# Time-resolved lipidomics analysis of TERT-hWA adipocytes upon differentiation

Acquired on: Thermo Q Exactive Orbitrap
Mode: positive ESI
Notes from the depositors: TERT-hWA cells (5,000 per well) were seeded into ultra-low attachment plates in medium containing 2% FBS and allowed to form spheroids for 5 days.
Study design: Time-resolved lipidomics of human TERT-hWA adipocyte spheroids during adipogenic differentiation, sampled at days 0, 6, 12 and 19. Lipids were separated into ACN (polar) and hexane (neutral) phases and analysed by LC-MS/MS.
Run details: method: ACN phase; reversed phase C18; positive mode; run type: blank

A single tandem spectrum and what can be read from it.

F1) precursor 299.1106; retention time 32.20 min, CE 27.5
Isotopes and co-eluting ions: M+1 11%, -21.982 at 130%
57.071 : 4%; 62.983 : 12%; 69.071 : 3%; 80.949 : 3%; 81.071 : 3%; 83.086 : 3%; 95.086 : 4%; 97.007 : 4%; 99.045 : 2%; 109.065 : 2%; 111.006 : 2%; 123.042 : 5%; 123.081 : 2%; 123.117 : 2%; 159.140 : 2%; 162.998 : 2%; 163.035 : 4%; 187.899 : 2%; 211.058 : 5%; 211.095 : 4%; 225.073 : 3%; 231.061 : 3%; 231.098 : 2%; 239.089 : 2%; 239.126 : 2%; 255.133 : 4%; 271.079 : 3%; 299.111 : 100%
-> The ion is C12H20NaO7+. (p = 0.99).
Peak assignments: m/z 57.071 C4H9+ | m/z 69.071 C5H9+ | m/z 81.071 C6H9+ | m/z 83.086 C6H11+ | m/z 95.086 C7H11+ | m/z 99.045 C5H7O2+ | m/z 109.065 C7H9O+ | m/z 111.006 C3H4NaO3+ | m/z 123.042 C5H8NaO2+ | m/z 123.081 C8H11O+ | m/z 123.117 C9H15+ | m/z 211.058 C8H12NaO5+ | m/z 211.095 C9H16NaO4+ | m/z 225.073 C9H14NaO5+ | m/z 239.089 C10H16NaO5+ | m/z 271.079 C10H16NaO7+ | m/z 299.111 C12H20NaO7+ (precursor)
